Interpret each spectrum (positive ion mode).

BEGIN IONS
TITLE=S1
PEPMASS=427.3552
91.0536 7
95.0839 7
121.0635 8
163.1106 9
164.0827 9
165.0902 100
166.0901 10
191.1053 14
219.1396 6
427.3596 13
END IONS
C29H47O2+; most likely C29H46O2 as [M+H]+. No structure assigned. Class: Prenol lipids. RT 532 s.
Peaks:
- 91.0536 C7H7+
- 121.0635 C8H9O+
- 163.1106 C11H15O+
- 165.0902 C10H13O2+
- 191.1053 C12H15O2+
- 427.3596 C29H47O2+ (precursor)
Ranked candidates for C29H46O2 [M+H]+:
- 0.15 CC(C)=CCCC(C)=CCCC(C)CCCC1(C)CCc2c(C)c(O)c(C)c(C)c2O1
- 0.14 Cc1c(C)c2c(c(C)c1O)CCC(C)(CCCC(C)CC=CC(C)C=CCC(C)C)O2
- 0.03 CC(C)=CCCC(C)CCCC(C)=CCCC1(C)CCc2c(C)c(O)c(C)c(C)c2O1 (in silico)
- 0.68 not listed

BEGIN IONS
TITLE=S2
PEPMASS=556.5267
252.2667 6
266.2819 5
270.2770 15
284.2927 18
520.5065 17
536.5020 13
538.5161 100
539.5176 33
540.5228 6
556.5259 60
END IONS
Probably Cer 34:0;O3, C34H69NO4, as [M+H]+. RT 534 s.
Peaks:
- 252.2667 C17H34N+
- 266.2819 C18H36N+
- 270.2770 C17H36NO+
- 284.2927 C18H38NO+
- 520.5065 C34H66NO2+ (2 H2O lost)
- 538.5161 C34H68NO3+ (H2O lost)
- 556.5259 C34H70NO4+ (precursor)

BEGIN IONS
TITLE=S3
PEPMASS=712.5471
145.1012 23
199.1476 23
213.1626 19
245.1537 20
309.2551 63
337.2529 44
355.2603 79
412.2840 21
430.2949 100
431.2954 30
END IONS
C44H74NO6+; most likely C44H73NO6 as [M+H]+. No structure assigned. Class: Steroids and steroid derivatives. RT 535 s.
Peaks:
- 145.1012 C11H13+
- 199.1476 C15H19+
- 213.1626 C16H21+
- 245.1537 C16H21O2+
- 309.2551 C23H33+
- 337.2529 C24H33O+
- 355.2603 C24H35O2+
- 412.2840 C26H38NO3+
- 430.2949 C26H40NO4+
Ranked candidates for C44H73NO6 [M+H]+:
- 0.16 CCCCCCCCC=CCCCCCCCC(=O)OC1CCC2(C)C(CCC3C2CC(=O)C2(C)C(C(C)CCC(=O)NCC(=O)O)CCC32)C1 (in silico)
- 0.84 not listed

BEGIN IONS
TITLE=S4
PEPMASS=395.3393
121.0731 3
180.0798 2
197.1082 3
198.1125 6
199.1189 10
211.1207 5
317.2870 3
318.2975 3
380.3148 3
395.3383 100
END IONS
Unknown. RT 535 s.

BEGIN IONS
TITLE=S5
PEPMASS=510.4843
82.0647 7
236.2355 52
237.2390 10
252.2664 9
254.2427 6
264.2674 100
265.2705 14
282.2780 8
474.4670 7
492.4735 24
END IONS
A weak lead: Cer 32:1;O2, C32H63NO3, [M+H]+. RT 535 s.
Peaks:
- 82.0647 C5H8N+
- 236.2355 C16H30N+
- 252.2664 C17H34N+
- 264.2674 C18H34N+
- 282.2780 C18H36NO+
- 474.4670 C32H60NO+ (2 H2O lost)
- 492.4735 C32H62NO2+ (H2O lost)

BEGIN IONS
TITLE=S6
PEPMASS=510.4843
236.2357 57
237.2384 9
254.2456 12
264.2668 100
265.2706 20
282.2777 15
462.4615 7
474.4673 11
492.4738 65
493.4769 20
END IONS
A weak lead: Cer 32:1;O2, C32H63NO3, [M+H]+. RT 535 s.
Peaks:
- 236.2357 C16H30N+
- 254.2456 C16H32NO+
- 264.2668 C18H34N+
- 282.2777 C18H36NO+
- 474.4673 C32H60NO+ (2 H2O lost)
- 492.4738 C32H62NO2+ (H2O lost)

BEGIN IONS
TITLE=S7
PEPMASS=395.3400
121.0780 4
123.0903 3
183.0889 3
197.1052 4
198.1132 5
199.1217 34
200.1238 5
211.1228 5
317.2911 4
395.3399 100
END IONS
Mass differences fit C6H6 to 317.2911. RT 536 s.

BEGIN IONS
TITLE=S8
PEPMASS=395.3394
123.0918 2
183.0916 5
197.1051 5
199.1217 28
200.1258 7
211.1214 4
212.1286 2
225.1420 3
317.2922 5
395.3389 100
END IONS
Mass differences fit C6H6 to 317.2922. By mass alone: 123.0918 C7H11N2+. RT 537 s.

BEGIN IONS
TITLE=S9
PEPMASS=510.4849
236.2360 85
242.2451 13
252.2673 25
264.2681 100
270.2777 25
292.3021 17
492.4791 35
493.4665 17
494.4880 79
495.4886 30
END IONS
Probably Cer 32:1;O2, C32H63NO3, as [M+H]+. RT 537 s.
Peaks:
- 236.2360 C16H30N+
- 252.2673 C17H34N+
- 264.2681 C18H34N+
- 270.2777 C17H36NO+
- 492.4791 C32H62NO2+ (H2O lost)

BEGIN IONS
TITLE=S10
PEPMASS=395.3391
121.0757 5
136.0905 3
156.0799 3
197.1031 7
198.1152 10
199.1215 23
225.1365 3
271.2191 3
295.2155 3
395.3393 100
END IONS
By mass alone: 156.0799 C11H10N+, 121.0757 C7H9N2+. RT 538 s.

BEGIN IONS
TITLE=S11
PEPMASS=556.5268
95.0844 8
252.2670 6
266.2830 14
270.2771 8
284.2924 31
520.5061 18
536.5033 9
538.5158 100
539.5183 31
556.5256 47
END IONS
Probably Cer 34:0;O3, C34H69NO4, as [M+H]+. RT 538 s.
Peaks:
- 95.0844 C7H11+
- 252.2670 C17H34N+
- 266.2830 C18H36N+
- 270.2771 C17H36NO+
- 284.2924 C18H38NO+
- 520.5061 C34H66NO2+ (2 H2O lost)
- 538.5158 C34H68NO3+ (H2O lost)
- 556.5256 C34H70NO4+ (precursor)

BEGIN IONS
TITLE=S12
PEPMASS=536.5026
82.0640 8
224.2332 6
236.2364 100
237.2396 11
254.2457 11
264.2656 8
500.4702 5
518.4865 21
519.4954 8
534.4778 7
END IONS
C34H66NO3+; most likely C34H65NO3 as [M+H]+. No structure assigned. Class: Sphingolipids. This scan alone may not settle the call. RT 539 s.
Peaks:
- 82.0640 C5H8N+
- 236.2364 C16H30N+
- 254.2457 C16H32NO+

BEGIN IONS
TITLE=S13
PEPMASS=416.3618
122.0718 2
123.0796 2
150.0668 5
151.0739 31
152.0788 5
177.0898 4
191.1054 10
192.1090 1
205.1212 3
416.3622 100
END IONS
Ranked ion formulas (unconfirmed): C26H46N3O+, score 0.09. RT 540 s.

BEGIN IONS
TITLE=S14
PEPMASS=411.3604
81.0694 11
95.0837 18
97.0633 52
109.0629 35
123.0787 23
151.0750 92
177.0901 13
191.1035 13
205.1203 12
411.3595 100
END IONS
By mass alone: 81.0694 C6H9+. RT 540 s.

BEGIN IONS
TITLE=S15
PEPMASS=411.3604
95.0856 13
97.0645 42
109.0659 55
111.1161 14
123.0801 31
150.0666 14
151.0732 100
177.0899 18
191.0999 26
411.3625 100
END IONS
Best ion formula, uncertain: C29H47O+. This scan alone may not settle the call. RT 541 s.

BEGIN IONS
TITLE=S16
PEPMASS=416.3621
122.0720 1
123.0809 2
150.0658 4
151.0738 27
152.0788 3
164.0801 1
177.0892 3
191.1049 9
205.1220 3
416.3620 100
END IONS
By mass alone: 123.0809 C8H11O+. Ranked ion formulas (unconfirmed): C26H46N3O+, score 0.25. RT 541 s.

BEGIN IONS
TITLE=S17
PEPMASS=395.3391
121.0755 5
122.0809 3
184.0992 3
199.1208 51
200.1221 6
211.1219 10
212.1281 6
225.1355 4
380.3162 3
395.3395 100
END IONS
By mass alone: 122.0809 C4H12NO3+, 121.0755 C7H9N2+. RT 541 s.

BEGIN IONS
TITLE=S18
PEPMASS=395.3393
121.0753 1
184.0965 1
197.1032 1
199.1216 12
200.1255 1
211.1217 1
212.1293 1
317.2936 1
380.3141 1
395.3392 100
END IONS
By mass alone: 121.0753 C7H9N2+. Ranked ion formulas (unconfirmed): C27H43N2+, score 0.23. RT 542 s.

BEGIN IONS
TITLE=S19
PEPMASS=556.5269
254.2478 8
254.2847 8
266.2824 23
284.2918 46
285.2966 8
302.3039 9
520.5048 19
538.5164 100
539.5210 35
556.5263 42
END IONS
Probably Cer 34:0;O3, C34H69NO4, as [M+H]+. RT 544 s.
Peaks:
- 254.2478 C16H32NO+
- 254.2847 C17H36N+
- 266.2824 C18H36N+
- 302.3039 C18H40NO2+
- 520.5048 C34H66NO2+ (2 H2O lost)
- 538.5164 C34H68NO3+ (H2O lost)
- 556.5263 C34H70NO4+ (precursor)

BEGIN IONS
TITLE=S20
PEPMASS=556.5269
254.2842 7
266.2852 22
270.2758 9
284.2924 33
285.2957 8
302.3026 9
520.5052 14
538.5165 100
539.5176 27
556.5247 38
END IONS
Probably Cer 34:0;O3, C34H69NO4, as [M+H]+. RT 545 s.
Peaks:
- 254.2842 C17H36N+
- 266.2852 C18H36N+
- 284.2924 C18H38NO+
- 302.3026 C18H40NO2+
- 520.5052 C34H66NO2+ (2 H2O lost)
- 538.5165 C34H68NO3+ (H2O lost)
- 556.5247 C34H70NO4+ (precursor)

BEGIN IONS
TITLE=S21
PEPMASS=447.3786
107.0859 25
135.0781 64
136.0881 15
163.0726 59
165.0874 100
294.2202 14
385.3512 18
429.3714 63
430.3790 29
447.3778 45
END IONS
By mass alone: 107.0859 C8H11+. RT 545 s.

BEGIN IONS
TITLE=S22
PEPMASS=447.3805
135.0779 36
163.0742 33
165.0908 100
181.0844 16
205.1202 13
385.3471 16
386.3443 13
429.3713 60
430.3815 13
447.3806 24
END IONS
Best ion formula, uncertain: C29H51O3+. RT 546 s.
Peaks:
- 163.0742 C10H11O2+
- 165.0908 C10H13O2+
- 181.0844 C10H13O3+
- 385.3471 C27H45O+ (C2H6O2 lost)
- 429.3713 C29H49O2+ (H2O lost)
- 430.3815 C29H50O2+•
- 447.3806 C29H51O3+ (precursor)
Ranked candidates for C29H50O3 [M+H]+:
- 0.34 Tocopherylquinone, CC1=C(C)C(=O)C(CCC(C)(O)CCCC(C)CCCC(C)CCCC(C)C)=C(C)C1=O
- 0.04 Cc1c(O)c(C)c2c(c1CO)OC(C)(CCCC(C)CCCC(C)CCCC(C)C)CC2
- 0.04 13-hydroxy-alpha-tocopherol, Cc1c(C)c2c(c(C)c1O)CCC(C)(CCCC(C)CCCC(C)CCCC(C)CO)O2
- 0.04 Cc1c(C)c2c(c(C)c1O)CCC(C)(CCCCCCCCCCCCCCCCO)O2
- 0.03 Cc1c(C)c2c(c(C)c1O)CCC(C)(CCCC(C)CC(O)CC(C)CCCC(C)C)O2
- 0.51 not listed

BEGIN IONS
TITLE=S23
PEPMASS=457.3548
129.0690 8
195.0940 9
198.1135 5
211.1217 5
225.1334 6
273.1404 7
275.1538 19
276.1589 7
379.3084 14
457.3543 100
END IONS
Mass differences fit C6H6 to 379.3084. By mass alone: 129.0690 C10H9+. RT 546 s.

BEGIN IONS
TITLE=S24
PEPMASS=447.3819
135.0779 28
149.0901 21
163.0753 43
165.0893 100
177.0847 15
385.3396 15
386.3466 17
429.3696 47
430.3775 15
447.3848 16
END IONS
Best ion formula, uncertain: C29H51O3+. Some main peaks are unassigned, so the spectrum may be mixed. RT 547 s.

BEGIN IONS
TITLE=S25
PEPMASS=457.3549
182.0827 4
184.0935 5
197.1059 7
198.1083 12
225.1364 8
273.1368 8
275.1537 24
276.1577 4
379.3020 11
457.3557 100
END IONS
Unassigned. RT 548 s.

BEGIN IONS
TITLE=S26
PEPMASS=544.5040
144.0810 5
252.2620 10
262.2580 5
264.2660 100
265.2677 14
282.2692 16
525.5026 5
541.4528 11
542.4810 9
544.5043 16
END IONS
Best ion formula, uncertain: C36H66NO2+. This scan alone may not settle the call. RT 548 s.

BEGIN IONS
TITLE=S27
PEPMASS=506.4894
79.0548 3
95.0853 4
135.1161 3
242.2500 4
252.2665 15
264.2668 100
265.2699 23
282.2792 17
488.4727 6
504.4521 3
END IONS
A weak lead: Cer 33:1;O2, C33H65NO3, [M+H-H2O]+. RT 549 s.
Peaks:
- 95.0853 C7H11+
- 252.2665 C17H34N+
- 264.2668 C18H34N+
- 282.2792 C18H36NO+

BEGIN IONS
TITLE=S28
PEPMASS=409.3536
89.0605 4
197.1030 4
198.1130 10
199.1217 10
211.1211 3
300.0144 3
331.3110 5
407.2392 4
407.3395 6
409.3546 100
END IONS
By mass alone: 89.0605 C4H9O2+. Possible markers: 89.0605 (polyethylene glycol unit). RT 549 s.

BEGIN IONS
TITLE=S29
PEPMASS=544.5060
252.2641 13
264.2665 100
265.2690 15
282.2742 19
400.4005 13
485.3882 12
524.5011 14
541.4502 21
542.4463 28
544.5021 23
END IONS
Best ion formula, uncertain: C36H66NO2+. RT 549 s.

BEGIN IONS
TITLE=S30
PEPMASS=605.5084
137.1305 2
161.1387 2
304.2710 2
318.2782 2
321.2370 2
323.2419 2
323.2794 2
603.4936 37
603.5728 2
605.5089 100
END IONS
Best ion formula, uncertain: C36H70NaO5+. Another ion of the same compound would help confirm this. RT 550 s.

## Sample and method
Organism or sample type: Homo sapiens
Mass spectrometer: maXis
Sample: method: reverse phase C18, ESI positive, maXis II; material: feces; clinical group: healthy; extract: methanol-water (1:1)
Study: twin study
Keywords: fecal, NAFLD, twins
Accession: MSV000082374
